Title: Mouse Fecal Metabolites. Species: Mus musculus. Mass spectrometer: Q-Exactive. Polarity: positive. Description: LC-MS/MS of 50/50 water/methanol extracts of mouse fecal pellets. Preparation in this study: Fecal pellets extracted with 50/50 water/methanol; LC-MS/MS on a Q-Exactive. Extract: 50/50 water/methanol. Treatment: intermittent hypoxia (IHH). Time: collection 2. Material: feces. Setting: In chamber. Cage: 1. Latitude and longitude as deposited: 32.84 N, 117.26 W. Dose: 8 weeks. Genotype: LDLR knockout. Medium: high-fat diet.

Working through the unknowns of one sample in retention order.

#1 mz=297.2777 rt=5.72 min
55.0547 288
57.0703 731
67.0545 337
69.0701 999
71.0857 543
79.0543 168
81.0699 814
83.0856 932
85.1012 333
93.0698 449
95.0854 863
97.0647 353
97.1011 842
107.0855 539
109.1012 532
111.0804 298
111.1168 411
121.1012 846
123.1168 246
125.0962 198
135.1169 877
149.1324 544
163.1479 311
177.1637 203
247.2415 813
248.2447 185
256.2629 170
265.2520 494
Tentatively the lipid FA 18:1 methyl ester (C19H36O2, [M+H]+).
Peak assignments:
55.0547 = C4H7+
57.0703 = C4H9+
67.0545 = C5H7+
69.0701 = C5H9+
71.0857 = C5H11+
79.0543 = C6H7+
81.0699 = C6H9+
83.0856 = C6H11+
85.1012 = C6H13+
93.0698 = C7H9+
95.0854 = C7H11+
97.0647 = C6H9O+
97.1011 = C7H13+
107.0855 = C8H11+
109.1012 = C8H13+
111.0804 = C7H11O+
111.1168 = C8H15+
121.1012 = C9H13+
123.1168 = C9H15+
125.0962 = C8H13O+
135.1169 = C10H15+
149.1324 = C11H17+
163.1479 = C12H19+
247.2415 = C18H31+ (loss of CH6O2)
265.2520 = C18H33O+ (loss of CH4O)

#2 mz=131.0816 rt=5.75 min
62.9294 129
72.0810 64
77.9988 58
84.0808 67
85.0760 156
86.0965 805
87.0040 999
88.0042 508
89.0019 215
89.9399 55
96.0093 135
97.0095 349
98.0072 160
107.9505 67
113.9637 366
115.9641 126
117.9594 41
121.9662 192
Best ion formula, uncertain: C5H11N2O2+. Another ion of the same compound would help confirm this. Some main peaks are unassigned, so the spectrum may be mixed.

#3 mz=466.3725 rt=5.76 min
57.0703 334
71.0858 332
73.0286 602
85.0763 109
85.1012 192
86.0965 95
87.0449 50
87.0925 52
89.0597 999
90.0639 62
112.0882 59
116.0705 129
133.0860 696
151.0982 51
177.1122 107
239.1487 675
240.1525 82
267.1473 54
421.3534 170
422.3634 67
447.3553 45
Likely formula C24H48O7 ([M+NH4]+, ion C24H52NO7+). Class: Carboxylic acids and derivatives. This scan alone may not settle the call.
Candidates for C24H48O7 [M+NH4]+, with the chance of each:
CCCCCCCCCCCCCC(=O)OCCOCCOCCOCCOCCO 0.06
CCCCCCCCCCCCCOCCOCCOCCOCCOCCOC=O (in silico) 0.05
CCCCCCCCCCCCOCCOCCOCCOCCOCCOC(C)=O 0.03
other 0.86
Peak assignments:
57.0703 = C4H9+
71.0858 = C5H11+
73.0286 = C3H5O2+
85.1012 = C6H13+
87.0449 = C4H7O2+
239.1487 = C10H23O6+
421.3534 = C23H49O6+ (loss of CH3NO)

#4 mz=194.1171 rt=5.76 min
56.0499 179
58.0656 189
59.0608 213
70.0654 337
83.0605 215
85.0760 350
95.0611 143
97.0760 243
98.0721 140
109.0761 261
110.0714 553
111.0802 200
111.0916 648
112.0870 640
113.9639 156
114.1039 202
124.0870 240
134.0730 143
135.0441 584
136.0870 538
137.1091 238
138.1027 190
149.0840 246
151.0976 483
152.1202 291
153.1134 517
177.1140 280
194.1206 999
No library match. Formula: undetermined. Mass differences fit C3H9N to 135.0441. By mass alone: 85.0760 C4H9N2+, 70.0654 C4H8N+, 59.0608 C2H7N2+, 58.0656 C3H8N+, 56.0499 C3H6N+.

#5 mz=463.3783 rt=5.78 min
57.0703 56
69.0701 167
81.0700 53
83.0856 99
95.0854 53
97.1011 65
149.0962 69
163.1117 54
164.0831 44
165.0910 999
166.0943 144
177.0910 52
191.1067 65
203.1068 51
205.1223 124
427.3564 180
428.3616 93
[M+H]+ of C29H50O4; a weak lead is Cc1c(C)c2c(c(C)c1O)CCC(C)(CCCC(C)CCCC(C)(O)CCCC(C)(C)O)O2 or something close to it. Class: Prenol lipids.
Candidates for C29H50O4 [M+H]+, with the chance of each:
Cc1c(C)c2c(c(C)c1O)CCC(C)(CCCC(C)CCCC(C)(O)CCCC(C)(C)O)O2 0.15
Cc1c(C)c2c(c(C)c1O)CCC(C)(CCCC(C)CC(O)CC(C)CCCC(C)(C)O)O2 0.05
other 0.80
Peak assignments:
57.0703 = C4H9+
69.0701 = C5H9+
81.0700 = C6H9+
83.0856 = C6H11+
95.0854 = C7H11+
97.1011 = C7H13+
149.0962 = C10H13O+
163.1117 = C11H15O+
165.0910 = C10H13O2+
177.0910 = C11H13O2+
191.1067 = C12H15O2+
203.1068 = C13H15O2+
205.1223 = C13H17O2+
427.3564 = C29H47O2+ (loss of 2 H2O)

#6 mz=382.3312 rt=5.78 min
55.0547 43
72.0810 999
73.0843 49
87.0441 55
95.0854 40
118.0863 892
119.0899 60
Tentatively the lipid FA 18:1 amide of valine (C23H43NO3, [M+H]+).
Peak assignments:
55.0547 = C4H7+
72.0810 = C4H10N+
87.0441 = C4H7O2+
95.0854 = C7H11+
118.0863 = C5H12NO2+

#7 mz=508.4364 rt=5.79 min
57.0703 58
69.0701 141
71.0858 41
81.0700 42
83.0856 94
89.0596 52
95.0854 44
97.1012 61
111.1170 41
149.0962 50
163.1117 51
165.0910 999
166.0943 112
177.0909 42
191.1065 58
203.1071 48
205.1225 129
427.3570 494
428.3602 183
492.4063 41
Best ion formula, uncertain: C31H58NO4+.
Peak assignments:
57.0703 = C4H9+
69.0701 = C5H9+
71.0858 = C5H11+
81.0700 = C6H9+
83.0856 = C6H11+
95.0854 = C7H11+
97.1012 = C7H13+
111.1170 = C8H15+
149.0962 = C10H13O+
163.1117 = C11H15O+
165.0910 = C10H13O2+
177.0909 = C11H13O2+
191.1065 = C12H15O2+
203.1071 = C13H15O2+
205.1225 = C13H17O2+
427.3570 = C29H47O2+ (loss of C2H11NO2)
492.4063 = C30H54NO4+ (loss of CH4)

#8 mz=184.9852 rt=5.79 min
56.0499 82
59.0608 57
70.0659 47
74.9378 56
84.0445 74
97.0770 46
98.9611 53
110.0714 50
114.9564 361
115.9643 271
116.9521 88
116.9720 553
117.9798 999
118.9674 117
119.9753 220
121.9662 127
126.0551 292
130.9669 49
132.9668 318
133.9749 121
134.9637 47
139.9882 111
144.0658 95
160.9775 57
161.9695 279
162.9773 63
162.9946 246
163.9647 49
Likely inorganic or metal-containing ion.

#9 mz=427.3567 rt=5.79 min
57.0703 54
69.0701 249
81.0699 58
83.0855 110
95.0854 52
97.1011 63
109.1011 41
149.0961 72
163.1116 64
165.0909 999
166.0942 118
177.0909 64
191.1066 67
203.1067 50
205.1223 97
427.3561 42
Likely formula C29H46O2 ([M+H]+, ion C29H47O2+). Class: Prenol lipids.
Candidates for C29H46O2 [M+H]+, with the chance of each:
CC(C)=CCCC(C)=CCCC(C)CCCC1(C)CCc2c(C)c(O)c(C)c(C)c2O1 0.49
other 0.51
Peak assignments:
57.0703 = C4H9+
69.0701 = C5H9+
81.0699 = C6H9+
83.0855 = C6H11+
95.0854 = C7H11+
97.1011 = C7H13+
109.1011 = C8H13+
149.0961 = C10H13O+
163.1116 = C11H15O+
165.0909 = C10H13O2+
177.0909 = C11H13O2+
191.1066 = C12H15O2+
203.1067 = C13H15O2+
205.1223 = C13H17O2+
427.3561 = C29H47O2+ precursor

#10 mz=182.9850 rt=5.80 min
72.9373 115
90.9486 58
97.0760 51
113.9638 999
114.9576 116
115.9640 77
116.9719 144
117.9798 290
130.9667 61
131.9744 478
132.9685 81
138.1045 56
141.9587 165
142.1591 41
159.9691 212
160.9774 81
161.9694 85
Likely inorganic or metal-containing ion.

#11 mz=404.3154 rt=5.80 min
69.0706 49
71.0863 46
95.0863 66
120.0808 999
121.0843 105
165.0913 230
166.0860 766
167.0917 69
[M+H]+ of C25H41NO3; probably Phe-C16:0, CCCCCCCCCCCCCCCC(=O)NC(Cc1ccccc1)C(=O)O or a near isomer. Class: Carboxylic acids and derivatives.
Candidates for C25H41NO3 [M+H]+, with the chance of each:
Phe-C16:0, CCCCCCCCCCCCCCCC(=O)NC(Cc1ccccc1)C(=O)O 0.86
other 0.14
Peak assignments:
69.0706 = C5H9+
71.0863 = C5H11+
95.0863 = C7H11+
120.0808 = C8H10N+
165.0913 = C10H13O2+
166.0860 = C9H12NO2+

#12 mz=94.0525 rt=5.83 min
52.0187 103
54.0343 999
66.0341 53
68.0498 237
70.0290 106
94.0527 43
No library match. Formula: undetermined. By mass alone: 66.0341 C4H4N+, 54.0343 C3H4N+, 52.0187 C3H2N+.

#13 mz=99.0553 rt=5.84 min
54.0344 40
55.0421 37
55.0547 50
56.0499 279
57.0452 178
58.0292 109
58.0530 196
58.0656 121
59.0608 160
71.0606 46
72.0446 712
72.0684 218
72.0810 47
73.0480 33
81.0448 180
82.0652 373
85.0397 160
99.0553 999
Likely formula C4H6N2O ([M+H]+, ion C4H7N2O+).
Peak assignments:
54.0344 = C3H4N+ (loss of CH3NO)
56.0499 = C3H6N+ (loss of HNCO)
57.0452 = C2H5N2+ (loss of C2H2O)
58.0292 = C2H4NO+ (loss of C2H3N)
71.0606 = C3H7N2+ (loss of CO)
72.0446 = C3H6NO+ (loss of HCN)
81.0448 = C4H5N2+ (loss of H2O)
85.0397 = C3H5N2O+ (loss of CH2)
99.0553 = C4H7N2O+ precursor

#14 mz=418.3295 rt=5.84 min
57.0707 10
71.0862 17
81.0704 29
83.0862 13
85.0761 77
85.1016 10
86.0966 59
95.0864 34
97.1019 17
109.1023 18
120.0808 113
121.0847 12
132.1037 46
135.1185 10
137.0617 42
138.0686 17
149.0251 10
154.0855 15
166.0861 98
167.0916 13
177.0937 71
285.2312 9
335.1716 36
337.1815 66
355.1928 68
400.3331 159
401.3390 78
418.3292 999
Best ion formula, uncertain: C26H44NO3+. This scan alone may not settle the call.

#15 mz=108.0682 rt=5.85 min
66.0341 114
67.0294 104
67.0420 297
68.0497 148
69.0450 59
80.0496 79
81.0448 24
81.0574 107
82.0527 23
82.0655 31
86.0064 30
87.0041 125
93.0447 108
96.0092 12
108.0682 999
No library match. Formula: undetermined. Mass differences fit HCN to 81.0574. By mass alone: 93.0447 C5H5N2+, 81.0448 C4H5N2+, 80.0496 C5H6N+, 69.0450 C3H5N2+, 68.0497 C4H6N+, 67.0294 C3H3N2+, 66.0341 C4H4N+.

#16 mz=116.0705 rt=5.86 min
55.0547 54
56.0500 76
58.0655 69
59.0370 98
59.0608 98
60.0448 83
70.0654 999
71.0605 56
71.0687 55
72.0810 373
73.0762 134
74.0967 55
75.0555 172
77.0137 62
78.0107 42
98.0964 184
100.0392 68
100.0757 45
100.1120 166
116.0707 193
Likely Proline, O=C(O)C1CCCN1 (C5H9NO2, [M+H]+). Class: Carboxylic acids and derivatives.
Candidates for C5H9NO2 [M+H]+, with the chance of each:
Proline, O=C(O)C1CCCN1 0.71
2-(prop-1-enylamino)acetic acid, CC=CNCC(=O)O 0.05
other 0.24
Peak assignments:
55.0547 = C4H7+ (loss of CH3NO2)
56.0500 = C3H6N+ (loss of C2H4O2)
58.0655 = C3H8N+ (loss of C2H2O2)
60.0448 = C2H6NO+ (loss of C3H4O)
70.0654 = C4H8N+ pyrrolinium (proline/pyrrolidine immonium)
72.0810 = C4H10N+ (loss of CO2)
100.0392 = C4H6NO2+ (loss of CH4)
116.0707 = C5H10NO2+ precursor

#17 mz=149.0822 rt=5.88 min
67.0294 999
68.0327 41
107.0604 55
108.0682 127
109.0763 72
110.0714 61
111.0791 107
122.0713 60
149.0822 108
Likely formula C7H8N4 ([M+H]+, ion C7H9N4+).
Candidates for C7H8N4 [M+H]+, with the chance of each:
(2,6-dimethylpyrimidin-4-yl)cyanamide, Cc1cc(NC#N)nc(C)n1 0.22
(4,6-Dimethylpyrimidin-2-yl)cyanamide, Cc1cc(C)nc(NC#N)n1 0.14
5,7-dimethyl-[1,2,4]triazolo[1,5-a]pyrimidine, Cc1cc(C)n2ncnc2n1 0.10
other 0.54
Peak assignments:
67.0294 = C3H3N2+ (loss of C4H6N2)
107.0604 = C6H7N2+ (loss of CH2N2)
108.0682 = C6H8N2+•
109.0763 = C6H9N2+ (loss of CN2)
110.0714 = C5H8N3+ (loss of C2HN)
122.0713 = C6H8N3+ (loss of HCN)
149.0822 = C7H9N4+ precursor

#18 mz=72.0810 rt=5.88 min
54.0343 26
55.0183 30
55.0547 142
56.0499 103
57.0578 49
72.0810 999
Likely formula C4H9N ([M+H]+, ion C4H10N+).
Candidates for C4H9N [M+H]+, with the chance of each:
Pyrrolidine, C1CCNC1 0.26
3-Buten-1-amine, C=CCCN 0.08
cyclopropyl(methanidyl)azanium, [CH2-][NH2+]C1CC1 0.03
other 0.63
Peak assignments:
55.0547 = C4H7+ (loss of NH3)
56.0499 = C3H6N+ (loss of CH4)
72.0810 = C4H10N+ precursor

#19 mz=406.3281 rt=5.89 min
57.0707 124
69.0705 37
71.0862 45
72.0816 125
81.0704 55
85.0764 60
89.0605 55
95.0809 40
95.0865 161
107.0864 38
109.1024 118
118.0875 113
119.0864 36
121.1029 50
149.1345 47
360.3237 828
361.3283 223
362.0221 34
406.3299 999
Likely formula C23H45NO3 ([M+Na]+, ion C23H45NNaO3+). Another ion of the same compound would help confirm this.
Peak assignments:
57.0707 = C4H9+
69.0705 = C5H9+
71.0862 = C5H11+
72.0816 = C4H10N+
81.0704 = C6H9+
95.0865 = C7H11+
107.0864 = C8H11+
109.1024 = C8H13+
118.0875 = C5H12NO2+
119.0864 = C9H11+
360.3237 = C22H43NNaO+ (loss of CH2O2)
406.3299 = C23H45NNaO3+ precursor
